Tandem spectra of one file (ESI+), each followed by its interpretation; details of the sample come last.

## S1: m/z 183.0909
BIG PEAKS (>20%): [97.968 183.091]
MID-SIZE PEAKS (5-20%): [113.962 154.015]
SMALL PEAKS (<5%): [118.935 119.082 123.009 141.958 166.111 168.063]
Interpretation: Ion formula C12H11N2+; adduct and structure open. This scan alone may not settle the call. Retention 2.9 min.

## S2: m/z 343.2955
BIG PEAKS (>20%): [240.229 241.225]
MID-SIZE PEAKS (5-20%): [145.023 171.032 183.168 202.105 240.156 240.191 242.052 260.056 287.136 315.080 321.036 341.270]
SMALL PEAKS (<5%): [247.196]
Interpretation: Ion formula C19H39N2O3+; adduct and structure open. Much of the strong signal is not assigned to this ion. Retention 4.9 min.

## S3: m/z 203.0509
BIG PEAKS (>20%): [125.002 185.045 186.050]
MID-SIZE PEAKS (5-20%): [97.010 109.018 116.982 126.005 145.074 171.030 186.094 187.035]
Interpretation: Ion formula C12H11OS+; adduct and structure open. This scan alone may not settle the call. Retention 4.1 min.

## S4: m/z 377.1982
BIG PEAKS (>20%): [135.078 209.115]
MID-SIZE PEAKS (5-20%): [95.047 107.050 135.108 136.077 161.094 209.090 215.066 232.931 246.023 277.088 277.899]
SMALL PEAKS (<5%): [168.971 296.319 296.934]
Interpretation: Best ion formula, uncertain: C21H29O6+. This scan alone may not settle the call. Much of the strong signal is not assigned to this ion. Retention 4.0 min.

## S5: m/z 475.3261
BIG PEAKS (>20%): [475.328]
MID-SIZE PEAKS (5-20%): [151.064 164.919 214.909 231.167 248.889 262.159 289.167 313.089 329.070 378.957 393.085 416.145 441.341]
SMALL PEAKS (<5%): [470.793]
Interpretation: Ion formula C24H44N4NaO4+; adduct and structure open. Another ion of the same compound would help confirm this. Retention 3.2 min.

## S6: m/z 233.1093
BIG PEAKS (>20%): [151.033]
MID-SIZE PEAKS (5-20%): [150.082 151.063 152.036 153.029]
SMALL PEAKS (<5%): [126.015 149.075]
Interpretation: Likely N-Cyclohexyl-1,3-benzothiazol-2-amine, c1ccc2sc(NC3CCCCC3)nc2c1 (C13H16N2S, [M+H]+). Class: Benzothiazoles. This scan alone may not settle the call. (p = 0.71). Retention 4.3 min.
Peaks:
- 151.033: C7H7N2S+ (piece *Nc1nc2ccccc2s1)
Structure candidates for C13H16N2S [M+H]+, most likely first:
- N-Cyclohexyl-1,3-benzothiazol-2-amine, c1ccc2sc(NC3CCCCC3)nc2c1: 71%
- none of these: 29%

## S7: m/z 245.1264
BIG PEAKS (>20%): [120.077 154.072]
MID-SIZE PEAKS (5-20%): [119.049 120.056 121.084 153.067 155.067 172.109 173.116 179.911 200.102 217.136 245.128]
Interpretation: Ion formula C14H17N2O2+; adduct and structure open. This scan alone may not settle the call. Much of the strong signal is not assigned to this ion. Retention 3.0 min.

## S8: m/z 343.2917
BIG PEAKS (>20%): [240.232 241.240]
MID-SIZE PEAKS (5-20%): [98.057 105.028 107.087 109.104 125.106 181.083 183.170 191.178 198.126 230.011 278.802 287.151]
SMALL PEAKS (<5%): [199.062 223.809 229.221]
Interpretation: Best ion formula, uncertain: C19H39N2O3+. This scan alone may not settle the call. (p = 0.88). Retention 4.8 min.
Peaks:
- 240.232: C15H30NO+
- 125.106: C7H13N2+

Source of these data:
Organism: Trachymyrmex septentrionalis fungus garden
Acquired on: maXis
Study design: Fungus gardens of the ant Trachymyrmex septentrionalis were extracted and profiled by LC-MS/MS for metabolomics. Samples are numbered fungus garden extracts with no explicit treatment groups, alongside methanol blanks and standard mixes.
Material: fungus garden
Extract: DCM:MeOH 2:1
Method: C18 UHPLC, maXis Q-TOF ESI
Dataset: 20180213 NSF FGA metadata MassIVE
